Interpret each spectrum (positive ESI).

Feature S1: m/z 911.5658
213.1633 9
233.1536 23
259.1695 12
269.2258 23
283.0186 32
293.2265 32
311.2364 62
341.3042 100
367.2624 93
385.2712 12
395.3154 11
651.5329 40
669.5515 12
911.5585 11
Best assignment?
C49H84O13P+; most likely C49H83O13P as [M+H]+. No structure assigned. Class: Glycerophospholipids. It comes off at 26.1 min.
Peak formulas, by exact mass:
- 213.1633: C16H21+
- 233.1536: C15H21O2+
- 259.1695: C17H23O2+
- 269.2258: C20H29+
- 293.2265: C22H29+
- 311.2364: C22H31O+
- 341.3042: C21H41O3+
- 367.2624: C25H35O2+
- 385.2712: C18H42O6P+
- 395.3154: C24H43O4+
- 911.5585: C49H84O13P+ precursor

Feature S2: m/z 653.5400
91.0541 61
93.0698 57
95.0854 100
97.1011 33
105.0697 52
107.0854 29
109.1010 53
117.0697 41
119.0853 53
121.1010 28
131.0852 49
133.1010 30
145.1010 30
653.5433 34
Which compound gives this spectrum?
Fragments with one fitting formula: 145.1010 C11H13+, 133.1010 C10H13+, 131.0852 C10H11+, 121.1010 C9H13+, 119.0853 C9H11+, 117.0697 C9H9+, 109.1010 C8H13+, 107.0854 C8H11+, 105.0697 C8H9+, 97.1011 C7H13+, 95.0854 C7H11+, 93.0698 C7H9+, 91.0541 C7H7+. Often a marker: 91.0541 (benzyl or tropylium); isomers are possible. No confident formula. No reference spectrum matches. It comes off at 26.2 min.

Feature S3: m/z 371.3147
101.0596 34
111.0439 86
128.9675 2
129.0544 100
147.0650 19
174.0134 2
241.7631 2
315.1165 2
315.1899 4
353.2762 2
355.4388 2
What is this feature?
[M+H]+ of C22H42O4, probably Di(2-ethylhexyl) adipate, CCCCC(CC)COC(=O)CCCCC(=O)OCC(CC)CCCC. Class: Fatty Acyls. It comes off at 26.3 min.
Possible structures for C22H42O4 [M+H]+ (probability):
- Di(2-ethylhexyl) adipate, CCCCC(CC)COC(=O)CCCCC(=O)OCC(CC)CCCC 0.76
- Dioctyl adipate, CCCCCCCCOC(=O)CCCCC(=O)OCCCCCCCC 0.07
- other 0.17
Peak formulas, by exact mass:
- 101.0596: C5H9O2+
- 111.0439: C6H7O2+
- 129.0544: C6H9O3+
- 147.0650: C6H11O4+

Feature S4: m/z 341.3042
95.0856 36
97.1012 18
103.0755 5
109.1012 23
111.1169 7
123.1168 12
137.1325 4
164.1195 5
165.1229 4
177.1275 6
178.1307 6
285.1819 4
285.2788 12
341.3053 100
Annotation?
Likely the lipid MG 18:0 (C21H42O4, [M+H-H2O]+). It comes off at 26.3 min.
Peak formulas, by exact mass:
- 95.0856: C7H11+
- 97.1012: C7H13+
- 103.0755: C5H11O2+
- 109.1012: C8H13+
- 111.1169: C8H15+
- 123.1168: C9H15+
- 137.1325: C10H17+
- 164.1195: C11H16O+•
- 177.1275: C12H17O+
- 285.2788: C18H37O2+
- 341.3053: C21H41O3+ precursor

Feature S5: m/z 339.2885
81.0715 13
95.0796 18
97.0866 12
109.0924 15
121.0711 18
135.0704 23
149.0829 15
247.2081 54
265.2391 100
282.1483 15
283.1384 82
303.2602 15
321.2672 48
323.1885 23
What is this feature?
Best ion formula, uncertain: C21H39O3+. This scan alone may not settle the call. Much of the strong signal is not assigned to this ion. It comes off at 26.4 min.

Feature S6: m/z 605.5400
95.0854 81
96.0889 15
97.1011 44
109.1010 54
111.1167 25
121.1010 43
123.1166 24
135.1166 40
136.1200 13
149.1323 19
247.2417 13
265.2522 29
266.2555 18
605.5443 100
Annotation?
Fragments with one fitting formula: 149.1323 C11H17+, 135.1166 C10H15+, 123.1166 C9H15+, 121.1010 C9H13+, 111.1167 C8H15+, 109.1010 C8H13+, 97.1011 C7H13+, 95.0854 C7H11+. Ranked ion formulas (unconfirmed): C41H69N2O+, score 0.14. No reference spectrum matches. It comes off at 26.4 min.

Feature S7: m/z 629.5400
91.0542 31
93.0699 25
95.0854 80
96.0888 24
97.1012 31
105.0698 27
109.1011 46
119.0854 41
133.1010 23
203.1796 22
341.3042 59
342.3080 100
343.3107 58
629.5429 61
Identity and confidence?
Best ion formula, uncertain: C41H71O4+. Class: Glycerolipids. The selected precursor is its M+2 isotope peak. It comes off at 26.6 min.

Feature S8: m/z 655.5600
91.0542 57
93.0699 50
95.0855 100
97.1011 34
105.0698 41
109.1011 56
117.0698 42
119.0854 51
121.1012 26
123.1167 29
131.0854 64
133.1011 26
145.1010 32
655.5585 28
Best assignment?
Fragments with one fitting formula: 145.1010 C11H13+, 133.1011 C10H13+, 131.0854 C10H11+, 123.1167 C9H15+, 121.1012 C9H13+, 119.0854 C9H11+, 117.0698 C9H9+, 109.1011 C8H13+, 105.0698 C8H9+, 97.1011 C7H13+, 95.0855 C7H11+, 93.0699 C7H9+, 91.0542 C7H7+. Often a marker: 91.0542 (benzyl or tropylium); isomers are possible. Ranked ion formulas (unconfirmed): C38H75N2O6+, score 0.39. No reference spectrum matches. It comes off at 26.7 min.

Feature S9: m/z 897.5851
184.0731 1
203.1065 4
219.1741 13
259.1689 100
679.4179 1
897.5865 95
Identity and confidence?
Best ion formula, uncertain: C49H86O12P+. Another ion of the same compound would help confirm this. It comes off at 27.0 min.
Peak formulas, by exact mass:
- 219.1741: C15H23O+
- 259.1689: C17H23O2+
- 897.5865: C49H86O12P+ precursor

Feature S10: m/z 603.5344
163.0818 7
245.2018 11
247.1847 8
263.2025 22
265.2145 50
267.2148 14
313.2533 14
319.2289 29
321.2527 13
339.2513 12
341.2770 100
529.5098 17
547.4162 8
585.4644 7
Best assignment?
Best ion formula, uncertain: C39H71O4+. This scan alone may not settle the call. It comes off at 27.2 min.

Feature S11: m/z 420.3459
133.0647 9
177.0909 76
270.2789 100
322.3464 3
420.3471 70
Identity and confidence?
Best ion formula, uncertain: C26H46NO3+. Class: Benzene and substituted derivatives. It comes off at 27.3 min.
Peak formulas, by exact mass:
- 133.0647: C9H9O+
- 177.0909: C11H13O2+
- 270.2789: C17H36NO+
- 420.3471: C26H46NO3+ precursor

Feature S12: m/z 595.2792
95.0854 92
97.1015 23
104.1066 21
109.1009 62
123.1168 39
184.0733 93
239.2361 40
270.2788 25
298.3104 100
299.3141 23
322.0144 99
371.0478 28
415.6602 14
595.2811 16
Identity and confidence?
Fragments with one fitting formula: 123.1168 C9H15+, 109.1009 C8H13+, 104.1066 C5H14NO+, 97.1015 C7H13+, 95.0854 C7H11+. Often a marker: 104.1066 (choline); isomers are possible. No confident formula. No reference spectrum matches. It comes off at 27.7 min.

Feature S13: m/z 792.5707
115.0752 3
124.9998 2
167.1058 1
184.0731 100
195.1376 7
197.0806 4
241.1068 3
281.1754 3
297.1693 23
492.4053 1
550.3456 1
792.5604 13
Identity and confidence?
C42H83NO10P+; most likely C42H82NO10P as [M+H]+. No structure assigned. Class: Glycerophospholipids. It comes off at 27.7 min.
Peak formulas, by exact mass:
- 184.0731: C5H15NO4P+
- 195.1376: C12H19O2+
- 297.1693: C16H25O5+

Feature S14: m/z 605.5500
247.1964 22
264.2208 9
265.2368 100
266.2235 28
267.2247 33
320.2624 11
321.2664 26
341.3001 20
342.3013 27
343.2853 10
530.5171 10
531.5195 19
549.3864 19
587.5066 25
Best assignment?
Ion formula C39H73O4+; adduct and structure open. This scan alone may not settle the call. It comes off at 28.0 min.

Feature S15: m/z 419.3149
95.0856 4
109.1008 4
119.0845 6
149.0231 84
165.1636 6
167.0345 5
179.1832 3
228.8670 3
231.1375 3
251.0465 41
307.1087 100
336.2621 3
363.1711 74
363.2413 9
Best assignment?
C26H43O4+; most likely C26H42O4 as [M+H]+. No structure assigned. Much of the strong signal is not assigned to this ion. It comes off at 28.1 min.

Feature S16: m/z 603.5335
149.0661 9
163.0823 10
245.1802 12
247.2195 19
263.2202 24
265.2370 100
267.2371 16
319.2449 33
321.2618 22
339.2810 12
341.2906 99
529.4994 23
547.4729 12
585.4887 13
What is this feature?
Best ion formula, uncertain: C39H71O4+. Much of the strong signal is not assigned to this ion. It comes off at 28.3 min.

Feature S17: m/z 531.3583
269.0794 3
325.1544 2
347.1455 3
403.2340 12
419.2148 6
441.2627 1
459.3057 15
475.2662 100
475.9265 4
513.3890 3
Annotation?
Best ion formula, uncertain: C32H52O4P+. This scan alone may not settle the call. Much of the strong signal is not assigned to this ion. It comes off at 28.4 min.

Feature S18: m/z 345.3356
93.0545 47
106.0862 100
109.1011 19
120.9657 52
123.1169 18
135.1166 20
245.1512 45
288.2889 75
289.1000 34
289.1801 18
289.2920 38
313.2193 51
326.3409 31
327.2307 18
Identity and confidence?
Best ion formula, uncertain: C21H45O3+. It comes off at 28.7 min.

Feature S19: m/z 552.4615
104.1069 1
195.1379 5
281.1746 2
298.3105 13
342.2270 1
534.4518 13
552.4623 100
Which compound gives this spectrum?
Best ion formula, uncertain: C33H62NO5+. This scan alone may not settle the call. It comes off at 28.9 min.
Peak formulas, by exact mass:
- 104.1069: C5H14NO+
- 195.1379: C12H19O2+
- 281.1746: C16H25O4+
- 298.3105: C19H40NO+
- 342.2270: C18H32NO5+
- 534.4518: C33H60NO4+
- 552.4623: C33H62NO5+ precursor

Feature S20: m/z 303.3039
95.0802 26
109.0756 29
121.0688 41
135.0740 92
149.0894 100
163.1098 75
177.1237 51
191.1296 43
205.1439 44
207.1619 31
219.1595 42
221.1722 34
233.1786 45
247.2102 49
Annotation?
Ion formula C22H39+; adduct and structure open. This scan alone may not settle the call. Much of the strong signal is not assigned to this ion. It comes off at 29.0 min.

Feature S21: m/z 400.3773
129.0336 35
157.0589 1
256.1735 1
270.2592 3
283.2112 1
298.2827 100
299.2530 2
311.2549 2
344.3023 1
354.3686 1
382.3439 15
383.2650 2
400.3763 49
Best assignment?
Best ion formula, uncertain: C24H50NO3+. This scan alone may not settle the call. Much of the strong signal is not assigned to this ion. It comes off at 29.0 min.

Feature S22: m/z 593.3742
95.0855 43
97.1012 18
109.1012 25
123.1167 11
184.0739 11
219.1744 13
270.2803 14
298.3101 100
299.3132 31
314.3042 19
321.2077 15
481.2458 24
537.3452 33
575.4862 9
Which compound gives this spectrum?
Fragments with one fitting formula: 123.1167 C9H15+, 109.1012 C8H13+, 97.1012 C7H13+, 95.0855 C7H11+. No confident formula. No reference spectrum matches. It comes off at 29.2 min.

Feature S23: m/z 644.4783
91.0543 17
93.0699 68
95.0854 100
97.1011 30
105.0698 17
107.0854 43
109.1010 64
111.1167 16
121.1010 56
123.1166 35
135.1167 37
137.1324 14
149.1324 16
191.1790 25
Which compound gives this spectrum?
Fragments with one fitting formula: 149.1324 C11H17+, 137.1324 C10H17+, 135.1167 C10H15+, 123.1166 C9H15+, 121.1010 C9H13+, 111.1167 C8H15+, 109.1010 C8H13+, 107.0854 C8H11+, 105.0698 C8H9+, 97.1011 C7H13+, 95.0854 C7H11+, 93.0699 C7H9+, 91.0543 C7H7+. Often a marker: 91.0543 (benzyl or tropylium); isomers are possible. Ranked ion formulas (unconfirmed): C39H67NO4P+, score 0.19. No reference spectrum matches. It comes off at 29.4 min.

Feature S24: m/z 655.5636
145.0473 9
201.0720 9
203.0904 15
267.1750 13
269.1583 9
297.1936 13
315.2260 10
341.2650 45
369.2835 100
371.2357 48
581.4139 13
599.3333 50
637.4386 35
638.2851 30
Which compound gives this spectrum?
Ion formula C43H75O4+; adduct and structure open. This scan alone may not settle the call. Much of the strong signal is not assigned to this ion. It comes off at 29.5 min.

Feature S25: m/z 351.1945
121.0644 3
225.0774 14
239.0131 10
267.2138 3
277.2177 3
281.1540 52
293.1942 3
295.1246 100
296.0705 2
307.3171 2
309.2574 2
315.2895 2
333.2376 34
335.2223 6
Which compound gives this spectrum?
Ion formula C23H27O3+; adduct and structure open. This scan alone may not settle the call. Much of the strong signal is not assigned to this ion. It comes off at 29.8 min.

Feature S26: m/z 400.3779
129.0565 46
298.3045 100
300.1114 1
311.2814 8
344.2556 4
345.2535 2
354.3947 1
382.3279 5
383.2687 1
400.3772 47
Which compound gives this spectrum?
Ion formula C24H50NO3+; adduct and structure open. This scan alone may not settle the call. Much of the strong signal is not assigned to this ion. It comes off at 30.1 min.

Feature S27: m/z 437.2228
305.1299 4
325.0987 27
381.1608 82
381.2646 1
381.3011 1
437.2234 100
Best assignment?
Precursor loses C4H8 to 381.1608. Ranked ion formulas (unconfirmed): C28H34ClO2+, score 0.30. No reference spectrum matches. It comes off at 30.4 min.

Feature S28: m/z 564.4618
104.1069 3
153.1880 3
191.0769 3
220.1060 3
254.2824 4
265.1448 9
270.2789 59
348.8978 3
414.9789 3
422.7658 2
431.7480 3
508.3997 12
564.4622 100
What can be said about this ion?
Precursor loses C4H8 to 508.3997. Ranked ion formulas (unconfirmed): C34H62NO5+, score 0.51. Under C34H62NO5+: fragments: 508.3997 C30H54NO5+, 270.2789 C17H36NO+. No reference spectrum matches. It comes off at 30.6 min.

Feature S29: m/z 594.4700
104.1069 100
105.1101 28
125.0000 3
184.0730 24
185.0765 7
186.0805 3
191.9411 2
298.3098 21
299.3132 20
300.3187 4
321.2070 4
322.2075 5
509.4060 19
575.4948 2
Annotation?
Best ion formula, uncertain: C35H64NO6+. This scan alone may not settle the call. It comes off at 30.7 min.
Possible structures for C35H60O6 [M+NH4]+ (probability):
- Daucosterol, CCC(CCC(C)C1CCC2C3CC=C4CC(OC5OC(CO)C(O)C(O)C5O)CCC4(C)C3CCC12C)C(C)C 0.16
- other 0.84
Peak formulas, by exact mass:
- 104.1069: C5H14NO+
- 184.0730: C9H12O4+•
- 298.3098: C19H40NO+
- 321.2070: C19H29O4+
- 509.4060: C30H55NO5+•

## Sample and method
Organism or sample type: Homo sapiens
MS platform: LTQ Orbitrap Velos
Preparation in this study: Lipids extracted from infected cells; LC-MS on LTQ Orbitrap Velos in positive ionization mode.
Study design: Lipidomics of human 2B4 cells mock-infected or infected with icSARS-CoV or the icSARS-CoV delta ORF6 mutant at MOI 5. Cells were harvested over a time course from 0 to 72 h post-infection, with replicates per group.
Material: cells
Dose: MOI 5
Treatment: icSARS-CoV delta ORF6 mutant infection
Time: 0 h post-infection
Method: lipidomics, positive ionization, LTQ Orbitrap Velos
Strain: 2B4
Title: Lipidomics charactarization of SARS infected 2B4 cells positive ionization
Keywords: proteomics
